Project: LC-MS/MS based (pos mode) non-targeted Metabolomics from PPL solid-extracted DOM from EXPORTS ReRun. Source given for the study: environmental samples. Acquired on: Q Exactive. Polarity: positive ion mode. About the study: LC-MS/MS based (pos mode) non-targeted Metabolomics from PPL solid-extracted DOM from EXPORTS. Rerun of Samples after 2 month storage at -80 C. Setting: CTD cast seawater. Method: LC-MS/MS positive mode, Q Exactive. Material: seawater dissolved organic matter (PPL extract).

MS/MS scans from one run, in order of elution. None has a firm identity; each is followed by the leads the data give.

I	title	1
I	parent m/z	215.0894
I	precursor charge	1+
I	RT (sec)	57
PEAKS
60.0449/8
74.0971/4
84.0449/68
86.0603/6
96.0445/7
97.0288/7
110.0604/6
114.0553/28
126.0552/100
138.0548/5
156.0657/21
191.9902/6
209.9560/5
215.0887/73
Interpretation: Small ions: 156.0657 C7H10NO3+, 138.0548 C7H8NO2+, 110.0604 C6H8NO+, 96.0445 C5H6NO+, 86.0603 C4H8NO+, 84.0449 C4H6NO+, 60.0449 C2H6NO+. Commonly read as 84.0449 (glutamate or glutamine fragment), though other structures fit.

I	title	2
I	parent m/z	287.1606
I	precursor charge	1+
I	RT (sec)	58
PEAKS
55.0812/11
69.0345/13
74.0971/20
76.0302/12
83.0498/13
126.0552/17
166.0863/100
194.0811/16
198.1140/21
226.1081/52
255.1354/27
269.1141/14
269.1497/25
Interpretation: Mass differences fit H2O to 269.1497, CH4O to 255.1354. Ranked ion formulas (unconfirmed): C13H23N2O5+ 0.87. Top candidate: [M+H]+ of C13H22N2O5. If C13H23N2O5+: assigned ions: 269.1497 C13H21N2O4+, 255.1354 C12H19N2O4+, 226.1081 C11H16NO4+, 194.0811 C10H12NO3+, 166.0863 C9H12NO2+, 126.0552 C6H8NO2+, 83.0498 C5H7O+, 74.0971 C4H12N+, 69.0345 C4H5O+.

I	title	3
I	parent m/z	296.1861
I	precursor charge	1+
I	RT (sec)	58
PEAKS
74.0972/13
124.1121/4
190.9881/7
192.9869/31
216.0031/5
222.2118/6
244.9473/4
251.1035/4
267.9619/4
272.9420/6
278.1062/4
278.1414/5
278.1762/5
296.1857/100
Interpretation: Tentative composition C16H26NO4+. A better scan would help confirm this.

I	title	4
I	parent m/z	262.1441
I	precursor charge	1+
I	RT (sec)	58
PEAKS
74.0973/5 C4H12N+ (loss of C11H8O3)
86.1177/1
126.0549/2 C6H8NO2+ (loss of C9H12O)
164.9205/3
174.0920/2 C11H12NO+ (loss of C4H8O2)
192.1026/3 C11H14NO2+ (loss of C4H6O)
198.1290/1 C14H16N+ (loss of CH2O2 + H2O)
202.1240/2 C13H16NO+ (loss of C2H4O2)
216.1011/3
218.1171/1
221.7870/3
244.0990/2
244.1329/4 C15H18NO2+ (loss of H2O)
262.1441/100 precursor
Interpretation: Likely formula C15H19NO3 ([M+H]+, ion C15H20NO3+).

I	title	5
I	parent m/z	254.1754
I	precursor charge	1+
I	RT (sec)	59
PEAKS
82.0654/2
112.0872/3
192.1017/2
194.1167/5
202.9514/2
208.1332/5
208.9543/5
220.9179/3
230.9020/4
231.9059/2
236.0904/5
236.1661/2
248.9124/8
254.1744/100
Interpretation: Tentative composition C14H24NO3+. A better scan would help confirm this.

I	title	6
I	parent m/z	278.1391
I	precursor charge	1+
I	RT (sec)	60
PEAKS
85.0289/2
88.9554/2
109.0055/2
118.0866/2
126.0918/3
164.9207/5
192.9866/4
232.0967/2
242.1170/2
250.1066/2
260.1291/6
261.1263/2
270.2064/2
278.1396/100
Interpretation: Tentative composition C15H20NO4+. A better scan would help confirm this.

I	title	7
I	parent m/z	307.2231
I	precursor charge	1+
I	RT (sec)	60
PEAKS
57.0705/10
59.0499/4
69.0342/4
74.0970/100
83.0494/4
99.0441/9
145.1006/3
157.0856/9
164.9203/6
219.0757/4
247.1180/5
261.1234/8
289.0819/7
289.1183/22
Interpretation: Small ions: 99.0441 C5H7O2+, 74.0970 C4H12N+, 57.0705 C4H9+. Ranked ion formulas (unconfirmed): C14H31N2O5+ 0.09.

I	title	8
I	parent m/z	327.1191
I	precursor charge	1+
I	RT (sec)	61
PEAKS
74.0971/86 C4H12N+
98.9846/58
109.0647/24 C7H9O+
166.0862/25 C9H12NO2+ (loss of C5H7NO5)
176.0691/23
178.0864/23 C10H12NO2+ (loss of C4H7NO5)
204.0667/23 C11H10NO3+ (loss of C3H9NO4)
263.1017/35
281.1123/31
291.0971/35
309.0712/22
309.1086/58 C14H17N2O6+ (loss of H2O)
309.1468/42
327.1170/100 precursor
Interpretation: Likely formula C14H18N2O7 ([M+H]+, ion C14H19N2O7+). A better scan would help confirm this.
Ranked candidates for C14H18N2O7 [M+H]+: Humilixanthin, O=C(O)C1=CC(=CC=NC(CCCO)C(=O)O)CC(C(=O)O)N1: 15%; none of these: 85%

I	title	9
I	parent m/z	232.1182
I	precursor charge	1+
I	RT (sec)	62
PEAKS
55.0551/8 C4H7+ (loss of C6H11NO5)
83.0498/27 C5H7O+ (loss of C5H11NO4)
84.0450/11 C4H6NO+ (loss of C6H12O4)
85.0290/21 C4H5O2+ (loss of C6H13NO3)
86.0602/11 C4H8NO+ (loss of C6H10O4)
87.0444/7 C4H7O2+ (loss of C6H11NO3)
95.0494/10 C6H7O+ (loss of C4H11NO4)
104.0709/10 C4H10NO2+ (loss of C6H8O3)
110.0601/14 C6H8NO+ (loss of C4H10O4)
111.0444/27 C6H7O2+ (loss of C4H11NO3)
126.0551/7 C6H8NO2+ (loss of C4H10O3)
128.0704/15 C6H10NO2+ (loss of C4H8O3)
180.9598/11
208.9550/100
Interpretation: Tentative composition C10H18NO5+. This ion alone may not settle the call.

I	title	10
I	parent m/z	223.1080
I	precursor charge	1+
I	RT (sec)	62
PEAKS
102.0224/3
121.1009/4 C9H13+ (loss of C2H2N2O3)
128.0192/4
133.1012/3 C10H13+ (loss of CH2N2O3)
149.0962/19 C10H13O+ (loss of CH2N2O2)
163.0871/3 C9H11N2O+ (loss of C2H4O2)
164.9204/4
177.0897/9
177.1024/15 C10H13N2O+ (loss of CH2O2)
181.9784/4
199.9888/8
205.0629/7
205.0984/16 C11H13N2O2+ (loss of H2O)
223.1074/100 precursor
Interpretation: Tentative composition C11H15N2O3+.

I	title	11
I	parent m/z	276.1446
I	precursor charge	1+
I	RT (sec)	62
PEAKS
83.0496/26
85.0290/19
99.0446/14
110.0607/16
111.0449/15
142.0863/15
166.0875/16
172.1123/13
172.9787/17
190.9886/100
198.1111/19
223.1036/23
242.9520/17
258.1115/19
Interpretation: Small ions: 142.0863 C7H12NO2+, 110.0607 C6H8NO+, 99.0446 C5H7O2+, 85.0290 C4H5O2+, 83.0496 C5H7O+.

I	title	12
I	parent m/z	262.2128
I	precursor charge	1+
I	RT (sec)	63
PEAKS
57.0707/10 C4H9+
74.0971/100 C4H12N+ (loss of C8H16N2O3)
113.0352/8 C4H5N2O2+ (loss of C8H23NO)
142.9384/5
144.1018/6 C7H14NO2+ (loss of C5H14N2O)
146.0967/7
164.9203/17
170.0989/7
172.0970/7
192.1022/15
216.1020/9
239.8982/5
244.0968/11
244.1340/11
Interpretation: Tentative composition C12H28N3O3+. This ion alone may not settle the call.

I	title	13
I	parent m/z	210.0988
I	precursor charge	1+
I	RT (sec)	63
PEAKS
122.0599/4
126.0658/5 C5H8N3O+ (loss of C3H4N2O)
150.0919/4
160.0753/3
164.0701/7 C7H8N4O+•
164.1058/4
165.1019/7 C7H11N5+•
186.9061/4
192.0649/8 C8H8N4O2+•
192.1018/8
192.1375/5
193.0972/3 C8H11N5O+•
195.0752/28 C7H9N5O2+•
210.0980/100 precursor
Interpretation: Likely formula C8H11N5O2 ([M+H]+, ion C8H12N5O2+). A better scan would help confirm this.
Ranked candidates for C8H11N5O2 [M+H]+: 8-Aminocaffeine, Cn1c(=O)c2c(nc(N)n2C)n(C)c1=O: 6%; 8-hydroxy-6-imino-1,3,9-trimethylpurin-2-one, Cn1c(=N)c2nc(O)n(C)c2n(C)c1=O: 4%; 2-amino-6-methoxy-7,9-dimethylpurin-8-one, COc1nc(N)nc2c1n(C)c(=O)n2C: 3%; none of these: 87%

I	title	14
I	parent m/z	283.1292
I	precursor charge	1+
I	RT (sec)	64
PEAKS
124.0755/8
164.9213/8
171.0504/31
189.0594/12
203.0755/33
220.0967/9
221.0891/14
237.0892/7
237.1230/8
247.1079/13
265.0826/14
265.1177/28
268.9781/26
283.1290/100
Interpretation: Tentative composition C13H19N2O5+. A better scan would help confirm this.

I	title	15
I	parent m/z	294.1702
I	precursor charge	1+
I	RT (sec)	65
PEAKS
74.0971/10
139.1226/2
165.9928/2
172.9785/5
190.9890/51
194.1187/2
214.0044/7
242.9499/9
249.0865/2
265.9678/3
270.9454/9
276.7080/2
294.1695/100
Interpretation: Tentative composition C16H24NO4+. A better scan would help confirm this.
